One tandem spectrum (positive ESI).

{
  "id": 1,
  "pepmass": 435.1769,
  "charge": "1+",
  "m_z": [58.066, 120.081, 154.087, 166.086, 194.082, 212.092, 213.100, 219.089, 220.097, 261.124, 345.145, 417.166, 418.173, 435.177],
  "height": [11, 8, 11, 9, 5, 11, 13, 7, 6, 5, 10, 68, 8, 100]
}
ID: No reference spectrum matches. Tentative formulas, best first: C21H27N2O8+ (100% of fragment height). The first would be C21H26N2O8 as [M+H]+. Assuming C21H27N2O8+: peaks explained: 417.166 C21H25N2O7+, 345.145 C18H21N2O5+, 261.124 C14H17N2O3+, 220.097 C12H14NO3+, 219.089 C9H15O6+, 212.092 C10H14NO4+, 194.082 C10H12NO3+, 166.086 C9H12NO2+, 154.087 C8H12NO2+, 120.081 C8H10N+, 58.066 C3H8N+. Neutral losses: H2O to 417.166. It comes off at 45 s.

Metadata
Organism: Tabernaemontana coffeoides
Acquired on: Q Exactive
Extract: ethyl acetate (100%)
Material: leaves
Method: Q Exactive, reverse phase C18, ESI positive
Project: sdiv ecometabolomics toydataset
